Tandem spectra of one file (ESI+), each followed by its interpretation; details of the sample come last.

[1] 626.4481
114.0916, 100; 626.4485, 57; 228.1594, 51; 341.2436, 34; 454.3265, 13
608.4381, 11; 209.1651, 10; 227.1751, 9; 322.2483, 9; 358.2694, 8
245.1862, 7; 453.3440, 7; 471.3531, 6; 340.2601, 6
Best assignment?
Precursor loses H2O to 608.4381. Low-mass fragments fit 114.0916 C6H12NO+. Retention 307 s.

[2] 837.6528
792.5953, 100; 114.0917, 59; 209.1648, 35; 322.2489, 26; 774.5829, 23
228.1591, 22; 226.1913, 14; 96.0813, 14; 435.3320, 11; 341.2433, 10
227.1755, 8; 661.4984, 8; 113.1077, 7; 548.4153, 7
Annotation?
Low-mass fragments fit 114.0917 C6H12NO+, 113.1077 C6H13N2+, 96.0813 C6H10N+. Retention 324 s.

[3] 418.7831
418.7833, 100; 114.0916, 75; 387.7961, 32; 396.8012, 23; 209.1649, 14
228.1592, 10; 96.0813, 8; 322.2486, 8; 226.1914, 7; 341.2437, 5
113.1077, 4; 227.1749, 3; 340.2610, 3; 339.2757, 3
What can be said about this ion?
Low-mass fragments fit 114.0916 C6H12NO+, 113.1077 C6H13N2+, 96.0813 C6H10N+. Retention 325 s.

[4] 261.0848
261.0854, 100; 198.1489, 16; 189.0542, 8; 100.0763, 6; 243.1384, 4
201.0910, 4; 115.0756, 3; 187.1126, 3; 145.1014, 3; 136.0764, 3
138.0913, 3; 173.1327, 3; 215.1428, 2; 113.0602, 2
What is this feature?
Low-mass fragments fit 136.0764 C8H10NO+, 115.0756 C6H11O2+, 113.0602 C6H9O2+, 100.0763 C5H10NO+. Commonly read as 136.0764 (tyrosine immonium), though other structures fit. Retention 350 s.

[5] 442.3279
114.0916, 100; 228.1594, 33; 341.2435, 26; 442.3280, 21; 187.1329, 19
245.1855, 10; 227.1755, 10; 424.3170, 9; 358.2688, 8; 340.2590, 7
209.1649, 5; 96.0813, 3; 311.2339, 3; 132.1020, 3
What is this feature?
Tentative composition C23H44N3O5+. (p = 0.63). Retention 352 s.
Peaks: m/z 114.0916 C6H12NO+; m/z 187.1329 C10H19O3+; m/z 209.1649 C12H21N2O+; m/z 227.1755 C12H23N2O2+; m/z 228.1594 C12H22NO3+; m/z 341.2435 C18H33N2O4+ (C5H11NO lost); m/z 424.3170 C23H42N3O4+ (H2O lost); m/z 442.3280 precursor

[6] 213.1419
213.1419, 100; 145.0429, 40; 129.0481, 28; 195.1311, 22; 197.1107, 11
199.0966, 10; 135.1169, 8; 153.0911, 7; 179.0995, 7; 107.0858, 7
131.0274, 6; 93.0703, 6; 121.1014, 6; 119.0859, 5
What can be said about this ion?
Precursor loses H2O to 195.1311. Low-mass fragments fit 135.1169 C10H15+, 121.1014 C9H13+, 107.0858 C8H11+, 93.0703 C7H9+. Retention 352 s.

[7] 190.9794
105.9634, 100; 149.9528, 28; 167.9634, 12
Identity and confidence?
Reads as inorganic or metal-containing ion. (p = 0.80). Retention 380 s.

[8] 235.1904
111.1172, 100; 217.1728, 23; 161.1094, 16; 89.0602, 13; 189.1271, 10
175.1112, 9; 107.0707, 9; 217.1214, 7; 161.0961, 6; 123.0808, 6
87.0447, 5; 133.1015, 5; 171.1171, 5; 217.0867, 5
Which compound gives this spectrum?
Likely formula C12H26O4 ([M+H]+, ion C12H27O4+). (p = 0.83). Retention 384 s.
Peaks: m/z 87.0447 C4H7O2+ (C8H20O2 lost); m/z 89.0602 C4H9O2+ (C8H18O2 lost); m/z 107.0707 C4H11O3+ (C8H16O lost); m/z 111.1172 C8H15+ (C4H12O4 lost); m/z 123.0808 C8H11O+ (C4H16O3 lost); m/z 133.1015 C10H13+ (C2H14O4 lost)

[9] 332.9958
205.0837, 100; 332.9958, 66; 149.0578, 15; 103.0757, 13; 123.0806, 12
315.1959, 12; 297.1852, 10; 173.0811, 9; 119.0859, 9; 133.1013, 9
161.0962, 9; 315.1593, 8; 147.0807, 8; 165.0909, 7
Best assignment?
Low-mass fragments fit 123.0806 C8H11O+, 119.0859 C9H11+, 103.0757 C5H11O2+. Retention 407 s.

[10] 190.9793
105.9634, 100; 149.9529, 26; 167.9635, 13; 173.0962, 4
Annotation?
Reads as inorganic or metal-containing ion. (p = 0.80). Retention 449 s.

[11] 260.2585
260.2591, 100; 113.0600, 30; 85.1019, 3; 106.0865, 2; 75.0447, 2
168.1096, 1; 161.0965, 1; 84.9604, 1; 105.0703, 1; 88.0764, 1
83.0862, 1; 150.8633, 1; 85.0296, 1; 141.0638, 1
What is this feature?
Tentative composition C15H34NO2+. Retention 498 s.

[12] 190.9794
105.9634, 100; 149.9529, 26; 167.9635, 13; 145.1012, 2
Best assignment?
Reads as inorganic or metal-containing ion. (p = 0.80). Retention 505 s.

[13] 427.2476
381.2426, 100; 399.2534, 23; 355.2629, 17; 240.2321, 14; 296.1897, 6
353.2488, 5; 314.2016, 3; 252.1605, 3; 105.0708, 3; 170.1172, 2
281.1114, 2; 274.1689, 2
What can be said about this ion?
Precursor loses CO to 399.2534, CH2O2 to 381.2426. Retention 510 s.

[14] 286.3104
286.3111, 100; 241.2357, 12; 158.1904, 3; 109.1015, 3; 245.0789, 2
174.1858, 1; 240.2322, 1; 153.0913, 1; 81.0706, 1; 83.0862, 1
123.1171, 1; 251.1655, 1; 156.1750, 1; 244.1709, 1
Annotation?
Tentative composition C18H40NO+. Retention 533 s.

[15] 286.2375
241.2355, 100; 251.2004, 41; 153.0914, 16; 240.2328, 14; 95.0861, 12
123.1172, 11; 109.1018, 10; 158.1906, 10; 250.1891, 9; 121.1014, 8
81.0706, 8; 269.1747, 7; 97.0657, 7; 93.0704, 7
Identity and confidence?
Ion formula C16H32NO3+; adduct and structure open. (p = 0.98). Retention 539 s.
Peaks: m/z 81.0706 C6H9+; m/z 93.0704 C7H9+ (C9H23NO3 lost); m/z 95.0861 C7H11+ (C9H21NO3 lost); m/z 97.0657 C6H9O+ (C10H23NO2 lost); m/z 109.1018 C8H13+ (C8H19NO3 lost); m/z 121.1014 C9H13+ (C7H19NO3 lost); m/z 123.1172 C9H15+ (C7H17NO3 lost); m/z 153.0914 C9H13O2+ (C7H19NO lost); m/z 158.1906 C10H24N+ (C6H8O3 lost); m/z 240.2328 C15H30NO+ (CH2O2 lost); m/z 251.2004 C16H27O2+ (H2O + NH3 lost)

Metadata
Source given for the study: environmental samples
MS platform: Q Exactive
Preparation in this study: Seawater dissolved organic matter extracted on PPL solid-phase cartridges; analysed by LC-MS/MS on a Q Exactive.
Sample: extract: PPL solid phase extraction; material: seawater dissolved organic matter (PPL extract); setting: coastal survey (MBHUI)
Data set: Hawaii SMART and MBHUI coastal survey by LC-MS/MS
